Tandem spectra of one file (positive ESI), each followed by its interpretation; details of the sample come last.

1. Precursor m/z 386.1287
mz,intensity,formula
386.128,999,C18H20N5O3S+ precursor
229.109,568,
231.126,289,C12H15N4O+
230.110,279,
320.158,72,
107.087,66,C8H11+
142.946,66,
311.091,66,
245.057,45,
106.038,43,C5H4N3+
289.723,41,
344.235,38,
229.083,37,
293.067,35,
349.006,34,
305.878,33,
312.077,33,C16H14N3O2S+ (loss of C2H6N2O)
343.133,33,
371.232,31,
128.145,30,
327.044,30,
383.092,30,
235.166,28,
305.133,25,
371.089,25,
361.015,22,
ID: Likely formula C18H19N5O3S ([M+H]+, ion C18H20N5O3S+). Observed at 4.8 min.
Ranked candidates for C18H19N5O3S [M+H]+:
Nc1ccc(S(=O)(=O)Nc2nc3ccccc3nc2N2CCOCC2)cc1: 0.30
none of these: 0.70

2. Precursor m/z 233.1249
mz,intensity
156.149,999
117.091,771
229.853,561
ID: Best ion formula, uncertain: C11H18N2NaO2+. Another ion of the same compound would help confirm this. Observed at 3.8 min.

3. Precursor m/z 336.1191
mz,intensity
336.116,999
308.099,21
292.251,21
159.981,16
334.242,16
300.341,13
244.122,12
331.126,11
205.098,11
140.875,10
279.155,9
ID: Best ion formula, uncertain: C18H19NNaO4+. Another ion of the same compound would help confirm this. Observed at 5.2 min.

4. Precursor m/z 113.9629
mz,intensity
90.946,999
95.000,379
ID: Likely inorganic or metal-containing ion. This scan alone may not settle the call. Observed at 1.7 min.

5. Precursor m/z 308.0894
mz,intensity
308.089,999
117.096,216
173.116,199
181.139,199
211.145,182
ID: The ion is C16H15NNaO4+. Another ion of the same compound would help confirm this. Observed at 4.5 min.

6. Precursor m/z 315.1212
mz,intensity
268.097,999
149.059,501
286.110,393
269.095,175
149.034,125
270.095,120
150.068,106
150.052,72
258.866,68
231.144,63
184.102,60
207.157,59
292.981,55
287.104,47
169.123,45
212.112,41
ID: Best ion formula, uncertain: C18H19O5+. Much of the strong signal is not assigned to this ion. Observed at 5.4 min.

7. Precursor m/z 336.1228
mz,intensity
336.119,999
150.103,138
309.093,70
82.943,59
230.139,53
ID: Tentatively Coumarin 314, CCOC(=O)c1cc2cc3c4c(c2oc1=O)CCCN4CCC3 (C18H19NO4, [M+Na]+). Another ion of the same compound would help confirm this. Observed at 5.8 min.

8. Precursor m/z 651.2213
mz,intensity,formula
337.103,999,
336.116,613,
337.061,214,
193.107,119,C8H17O5+
227.096,119,
338.099,109,
449.061,95,C25H14NaO7+
197.126,87,
261.162,77,
613.058,73,
190.004,71,
203.110,67,
443.972,67,
256.789,65,
256.838,63,
341.197,51,
313.872,49,
381.170,40,
ID: Tentatively Diethylene glycol dibenzoate, O=C(OCCOCCOC(=O)c1ccccc1)c1ccccc1 (C18H18O5, [2M+Na]+). Another ion of the same compound would help confirm this. Observed at 5.4 min.

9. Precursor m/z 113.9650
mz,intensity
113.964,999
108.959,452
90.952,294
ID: Likely inorganic or metal-containing ion. Observed at 1.7 min.

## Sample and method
Acquired on: maXis
Run type: pooled QC
Title: Staphylococcus healthy skin isolates
